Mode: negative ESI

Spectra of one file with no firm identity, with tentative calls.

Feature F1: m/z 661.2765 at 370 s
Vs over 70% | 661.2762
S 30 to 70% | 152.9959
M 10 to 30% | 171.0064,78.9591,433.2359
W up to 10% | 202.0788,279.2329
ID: Candidate ion formulas, none certain: C27H51O14P2- 0.36; C34H46O11P- 0.25.

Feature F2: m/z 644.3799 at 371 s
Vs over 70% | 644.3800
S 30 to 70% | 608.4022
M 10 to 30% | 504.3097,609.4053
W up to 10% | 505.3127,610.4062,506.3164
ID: Likely formula C31H55N5O7 ([M+Cl]-, ion C31H55ClN5O7-). Class: Peptidomimetics. A better scan would help confirm this. Confidence 0.88.
Fragment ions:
504.3097 C26H47ClNO6-
608.4022 C31H54N5O7- (HCl lost)
644.3800 C31H55ClN5O7- (precursor)

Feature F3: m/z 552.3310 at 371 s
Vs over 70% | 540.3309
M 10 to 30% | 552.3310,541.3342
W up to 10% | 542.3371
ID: Ion formula probably C26H51NO9P-. Confidence 0.51.

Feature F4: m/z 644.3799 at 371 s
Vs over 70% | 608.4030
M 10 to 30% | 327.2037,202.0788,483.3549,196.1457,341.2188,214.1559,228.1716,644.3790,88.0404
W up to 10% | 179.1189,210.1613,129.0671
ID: Likely formula C31H55N5O7 ([M+Cl]-, ion C31H55ClN5O7-). Class: Peptidomimetics. Confidence 0.86.
Fragment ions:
88.0404 C3H6NO2-
129.0671 C5H9N2O2-
179.1189 C10H15N2O-
196.1457 C10H18N3O-
210.1613 C11H20N3O-
214.1559 C10H20N3O2-
228.1716 C11H22N3O2-
327.2037 C15H27N4O4-
341.2188 C16H29N4O4-
483.3549 C25H47N4O5-
608.4030 C31H54N5O7- (HCl lost)
644.3790 C31H55ClN5O7- (precursor)

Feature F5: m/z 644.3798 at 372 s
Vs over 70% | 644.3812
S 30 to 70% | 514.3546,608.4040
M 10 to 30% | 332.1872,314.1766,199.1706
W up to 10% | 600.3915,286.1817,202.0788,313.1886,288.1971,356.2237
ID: Likely formula C31H55N5O7 ([M+Cl]-, ion C31H55ClN5O7-). Class: Peptidomimetics. A better scan would help confirm this. Confidence 0.88.
Fragment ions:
199.1706 C12H23O2-
286.1817 C18H24NO2-
288.1971 C18H26NO2-
313.1886 C14H25N4O4-
314.1766 C19H24NO3-
514.3546 C28H51ClN2O4-•
600.3915 C30H55ClN5O5- (CO2 lost)
608.4040 C31H54N5O7- (HCl lost)
644.3812 C31H55ClN5O7- (precursor)

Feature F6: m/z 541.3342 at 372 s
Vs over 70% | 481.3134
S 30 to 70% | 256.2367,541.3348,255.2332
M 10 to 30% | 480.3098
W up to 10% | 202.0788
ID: Ion formula C25H51NO9P-; adduct and structure open. What was isolated is the M+1 isotope of that ion.

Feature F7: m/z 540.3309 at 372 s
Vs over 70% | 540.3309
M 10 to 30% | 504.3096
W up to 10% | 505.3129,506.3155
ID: Ion formula probably C25H51NO9P-. Confidence 0.52.
Fragment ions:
504.3096 C25H47NO7P- (2 H2O lost)
540.3309 C25H51NO9P- (precursor)

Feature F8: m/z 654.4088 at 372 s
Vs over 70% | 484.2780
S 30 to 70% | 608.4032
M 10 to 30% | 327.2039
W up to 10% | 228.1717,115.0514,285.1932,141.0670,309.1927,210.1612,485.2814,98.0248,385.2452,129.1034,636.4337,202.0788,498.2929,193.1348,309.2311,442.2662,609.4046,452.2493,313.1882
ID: Ion formula probably C32H56N5O9-. Confidence 0.51.
Fragment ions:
115.0514 C4H7N2O2-
228.1717 C11H22N3O2-
285.1932 C13H25N4O3-
327.2039 C15H27N4O4-
484.2780 C22H38N5O7-
608.4032 C31H54N5O7- (CH2O2 lost)
